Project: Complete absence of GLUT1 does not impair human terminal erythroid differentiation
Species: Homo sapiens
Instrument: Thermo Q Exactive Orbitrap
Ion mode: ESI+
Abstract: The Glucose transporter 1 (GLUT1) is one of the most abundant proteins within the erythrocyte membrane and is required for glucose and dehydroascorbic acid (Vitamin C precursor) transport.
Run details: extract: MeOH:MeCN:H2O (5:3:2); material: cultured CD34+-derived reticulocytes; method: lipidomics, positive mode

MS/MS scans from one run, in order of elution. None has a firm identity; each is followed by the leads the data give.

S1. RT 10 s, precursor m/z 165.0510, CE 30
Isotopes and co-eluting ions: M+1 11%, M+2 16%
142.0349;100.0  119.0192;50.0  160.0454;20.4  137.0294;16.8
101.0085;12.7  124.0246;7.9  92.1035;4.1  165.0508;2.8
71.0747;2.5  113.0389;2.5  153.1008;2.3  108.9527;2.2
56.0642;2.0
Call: Likely magnesium adduct ion: MgC6H9N2O2+.

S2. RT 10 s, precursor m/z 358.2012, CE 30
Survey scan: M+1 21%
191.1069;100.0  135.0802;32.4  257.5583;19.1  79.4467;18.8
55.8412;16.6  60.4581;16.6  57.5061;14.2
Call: Ion formula C21H28NO4+; adduct and structure open.
Fragment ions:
- 135.0802: C9H11O+
- 191.1069: C12H15O2+

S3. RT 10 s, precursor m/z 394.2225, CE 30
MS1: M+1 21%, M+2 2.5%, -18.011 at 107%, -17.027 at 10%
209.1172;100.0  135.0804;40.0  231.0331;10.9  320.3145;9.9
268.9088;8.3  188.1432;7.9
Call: Likely Bisphenol A bis(2,3-dihydroxypropyl) ether, CC(C)(c1ccc(OCC(O)CO)cc1)c1ccc(OCC(O)CO)cc1 (C21H28O6, [M+NH4]+).
Fragment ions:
- 135.0804: C9H11O+
- 188.1432: C13H18N+
- 209.1172: C12H17O3+
Possible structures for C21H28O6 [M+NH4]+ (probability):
- Bisphenol A bis(2,3-dihydroxypropyl) ether, CC(C)(c1ccc(OCC(O)CO)cc1)c1ccc(OCC(O)CO)cc1, p=0.84
- other, p=0.16

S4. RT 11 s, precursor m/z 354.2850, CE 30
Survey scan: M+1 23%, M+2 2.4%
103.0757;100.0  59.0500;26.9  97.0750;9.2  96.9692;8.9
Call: Ion formula probably C17H40NO6+.
Fragment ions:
- 59.0500: C3H7O+
- 103.0757: C5H11O2+

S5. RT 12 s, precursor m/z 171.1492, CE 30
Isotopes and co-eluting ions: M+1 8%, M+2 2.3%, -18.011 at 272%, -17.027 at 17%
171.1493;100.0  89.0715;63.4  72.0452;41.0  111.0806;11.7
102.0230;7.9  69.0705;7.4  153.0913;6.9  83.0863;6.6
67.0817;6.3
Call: [M+H]+ of C9H18N2O; best candidate, uncertain: 3-Cyclohexyl-1,1-dimethylurea, CN(C)C(=O)NC1CCCCC1.
Fragment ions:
- 69.0705: C5H9+
- 72.0452: C3H6NO+ (C6H13N lost)
- 83.0863: C6H11+ (C3H8N2O lost)
- 89.0715: C3H9N2O+ (C6H10 lost)
- 111.0806: C7H11O+ (C2H8N2 lost)
- 171.1493: C9H19N2O+ precursor
Possible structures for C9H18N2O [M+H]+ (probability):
- 3-Cyclohexyl-1,1-dimethylurea, CN(C)C(=O)NC1CCCCC1, p=0.52
- other, p=0.48

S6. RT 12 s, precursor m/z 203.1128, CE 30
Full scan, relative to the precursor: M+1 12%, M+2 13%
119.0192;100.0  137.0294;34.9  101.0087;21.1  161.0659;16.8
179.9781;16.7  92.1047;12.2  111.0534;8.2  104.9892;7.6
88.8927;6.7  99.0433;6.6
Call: Likely magnesium adduct ion: MgC8H19O4+.

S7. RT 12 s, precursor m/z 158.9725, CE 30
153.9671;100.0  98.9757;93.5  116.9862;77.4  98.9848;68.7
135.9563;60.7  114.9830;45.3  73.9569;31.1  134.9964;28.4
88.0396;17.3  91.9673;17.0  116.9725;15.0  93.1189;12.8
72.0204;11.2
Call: Likely inorganic or metal-containing ion. The spectrum may be mixed.

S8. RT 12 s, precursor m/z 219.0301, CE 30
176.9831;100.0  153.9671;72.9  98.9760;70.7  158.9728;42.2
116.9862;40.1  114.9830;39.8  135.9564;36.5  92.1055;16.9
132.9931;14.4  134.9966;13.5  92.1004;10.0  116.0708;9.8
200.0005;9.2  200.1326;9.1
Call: Likely inorganic or metal-containing ion. The spectrum may be mixed.

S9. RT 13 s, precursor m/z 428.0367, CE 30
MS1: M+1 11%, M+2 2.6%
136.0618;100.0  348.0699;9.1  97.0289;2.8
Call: [M+H]+ of C10H15N5O10P2; best candidate, uncertain: Adenosine 5'-diphosphate, Nc1ncnc2c1ncn2C1OC(COP(=O)(O)OP(=O)(O)O)C(O)C1O. Class: Purine nucleotides.
Possible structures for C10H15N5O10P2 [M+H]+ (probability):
- Adenosine 5'-diphosphate, Nc1ncnc2c1ncn2C1OC(COP(=O)(O)OP(=O)(O)O)C(O)C1O, p=0.69
- Adenosine 3',5'-diphosphate, Nc1ncnc2c1ncn2C1OC(COP(=O)(O)O)C(OP(=O)(O)O)C1O, p=0.05
- other, p=0.26

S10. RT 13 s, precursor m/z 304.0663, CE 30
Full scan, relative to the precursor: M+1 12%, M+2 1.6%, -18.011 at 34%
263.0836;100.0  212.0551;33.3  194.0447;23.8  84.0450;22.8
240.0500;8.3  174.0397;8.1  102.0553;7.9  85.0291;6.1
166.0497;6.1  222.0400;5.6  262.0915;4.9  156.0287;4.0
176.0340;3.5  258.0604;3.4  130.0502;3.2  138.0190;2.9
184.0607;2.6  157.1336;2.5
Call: Ion formula probably C11H14NO9+. Some main peaks are unassigned, so the spectrum may be mixed.

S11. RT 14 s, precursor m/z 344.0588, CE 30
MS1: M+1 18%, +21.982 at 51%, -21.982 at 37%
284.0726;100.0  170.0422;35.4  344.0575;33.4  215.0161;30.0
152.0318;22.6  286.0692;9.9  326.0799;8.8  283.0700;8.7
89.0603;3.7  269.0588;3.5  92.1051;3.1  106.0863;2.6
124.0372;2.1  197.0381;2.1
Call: Ion formula C11H15NNaO10+; adduct and structure open. This scan alone may not settle the call.

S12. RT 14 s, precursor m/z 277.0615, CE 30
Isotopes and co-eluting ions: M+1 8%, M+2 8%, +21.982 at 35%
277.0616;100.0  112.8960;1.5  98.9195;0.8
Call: Ion formula C8H18KN2O4S+; adduct and structure open. Another ion of the same compound would help confirm this.

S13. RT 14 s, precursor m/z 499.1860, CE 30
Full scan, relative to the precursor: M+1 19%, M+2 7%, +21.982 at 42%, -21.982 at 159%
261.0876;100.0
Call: Ion formula C16H36N4NaO8S2+; adduct and structure open. Another ion of the same compound would help confirm this.

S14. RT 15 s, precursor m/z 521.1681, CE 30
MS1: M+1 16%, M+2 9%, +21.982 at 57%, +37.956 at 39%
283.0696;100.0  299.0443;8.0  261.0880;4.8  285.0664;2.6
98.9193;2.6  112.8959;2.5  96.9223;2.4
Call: No confident match or formula.

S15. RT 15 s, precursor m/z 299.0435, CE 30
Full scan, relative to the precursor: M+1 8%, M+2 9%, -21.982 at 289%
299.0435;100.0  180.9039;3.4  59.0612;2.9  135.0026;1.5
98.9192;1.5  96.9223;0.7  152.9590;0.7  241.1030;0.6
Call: Ion formula probably C8H17KN2NaO4S+. Another ion of the same compound would help confirm this.

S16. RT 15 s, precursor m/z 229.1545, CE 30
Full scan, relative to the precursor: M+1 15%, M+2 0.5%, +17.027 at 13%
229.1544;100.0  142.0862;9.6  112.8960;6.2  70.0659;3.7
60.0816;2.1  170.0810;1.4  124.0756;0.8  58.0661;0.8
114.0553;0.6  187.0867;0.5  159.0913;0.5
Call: [M]+ of C11H21N2O3; best candidate, uncertain: Tmap, CC(C(=O)N1CCCC1C(=O)[O-])[N+](C)(C)C.
Fragment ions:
- 58.0661: C3H8N+
- 60.0816: C3H10N+
- 70.0659: C4H8N+
- 114.0553: C5H8NO2+
- 124.0756: C7H10NO+
- 142.0862: C7H12NO2+ (C4H9NO lost)
- 159.0913: C10H11N2+ (CH10O3 lost)
- 170.0810: C8H12NO3+ (C3H9N lost)
- 229.1544: C11H21N2O3+ precursor
Possible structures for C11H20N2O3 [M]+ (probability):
- Tmap, CC(C(=O)N1CCCC1C(=O)[O-])[N+](C)(C)C, p=0.68
- other, p=0.32
